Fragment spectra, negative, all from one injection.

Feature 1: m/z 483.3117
71.0488 <1>  391.3011 <1> [C28H39O-]  393.2795 <1> [C27H37O2-]  439.2805 <1>  455.3181 <1> [C29H43O4-]  483.3112 <100> [C30H43O5- (precursor)]
Interpretation: Tentative composition C30H43O5-. Energy setting: 27.5.

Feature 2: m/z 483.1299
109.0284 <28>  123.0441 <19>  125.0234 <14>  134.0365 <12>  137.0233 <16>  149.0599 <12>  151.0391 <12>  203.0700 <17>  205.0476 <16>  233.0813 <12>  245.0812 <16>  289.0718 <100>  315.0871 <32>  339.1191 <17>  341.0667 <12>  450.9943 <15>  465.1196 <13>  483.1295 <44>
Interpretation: Losses from the precursor: H2O to 465.1196. Energy setting: 27.5.

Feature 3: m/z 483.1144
105.0182 <92>  125.0234 <71>  163.0392 <64>  169.0134 <100>  173.0236 <30>  174.0314 <79>  175.0390 <30>  187.0393 <43> [C11H7O3-]  201.0187 <61>  203.0344 <43> [C11H7O4-]  211.0237 <25>  215.0345 <46> [C12H7O4-]  218.0215 <52> [C11H6O5-•]  231.0297 <25> [C12H7O5-]  232.0372 <37> [C12H8O5-•]  271.0463 <24> [C11H11O8-]  320.0538 <39> [C15H12O8-•]  321.0612 <32> [C15H13O8-]
Interpretation: Tentative composition C21H23O13-. Energy setting: 27.5.

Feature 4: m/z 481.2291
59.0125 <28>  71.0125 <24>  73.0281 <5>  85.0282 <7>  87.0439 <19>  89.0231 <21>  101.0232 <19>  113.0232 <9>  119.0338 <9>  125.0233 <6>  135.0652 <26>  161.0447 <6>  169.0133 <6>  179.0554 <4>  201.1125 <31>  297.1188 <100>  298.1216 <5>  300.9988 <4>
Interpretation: Likely formula C21H38O12 ([M-H]-, ion C21H37O12-). Energy setting: 27.5.

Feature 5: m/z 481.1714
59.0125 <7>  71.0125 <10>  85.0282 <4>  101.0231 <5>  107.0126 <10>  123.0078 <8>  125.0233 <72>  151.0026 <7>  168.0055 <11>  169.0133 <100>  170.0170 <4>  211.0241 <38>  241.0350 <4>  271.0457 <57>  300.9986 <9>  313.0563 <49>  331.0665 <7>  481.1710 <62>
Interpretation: Tentative composition C23H29O11-. This spectrum alone may not be enough to confirm it. Energy setting: 27.5.

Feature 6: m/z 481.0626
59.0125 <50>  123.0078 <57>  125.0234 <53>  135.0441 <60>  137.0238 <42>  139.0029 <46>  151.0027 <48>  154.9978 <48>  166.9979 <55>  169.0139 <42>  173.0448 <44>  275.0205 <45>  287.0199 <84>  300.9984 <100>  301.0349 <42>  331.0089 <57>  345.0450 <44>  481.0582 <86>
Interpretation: Formula candidates: C15H22N4O8PS2- (100% of fragment height). Energy setting: 27.5.

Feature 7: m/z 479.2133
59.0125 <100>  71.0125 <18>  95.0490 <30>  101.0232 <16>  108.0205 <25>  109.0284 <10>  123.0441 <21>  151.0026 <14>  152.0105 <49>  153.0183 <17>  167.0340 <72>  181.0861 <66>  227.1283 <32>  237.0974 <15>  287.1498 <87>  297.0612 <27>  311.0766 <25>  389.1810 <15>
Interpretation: Fragments with one fitting formula: 108.0205 C4H2N3O-. Energy setting: 27.5.

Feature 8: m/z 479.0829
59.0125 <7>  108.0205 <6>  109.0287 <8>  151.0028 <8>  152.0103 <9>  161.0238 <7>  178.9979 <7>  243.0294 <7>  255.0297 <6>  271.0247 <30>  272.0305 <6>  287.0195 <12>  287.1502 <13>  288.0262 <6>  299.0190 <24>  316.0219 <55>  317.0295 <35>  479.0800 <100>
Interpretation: Losses from the precursor: C6H10O5 to 317.0295, C6H12O6 to 299.0190. Fragments with one fitting formula: 108.0205 C4H2N3O-. Energy setting: 27.5.

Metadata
Study organism: Carya illinoinensis
Acquired on: Q Exactive
Title: Reference metabolome of Carya illinoinensis, several tissues, redundant spectra removed
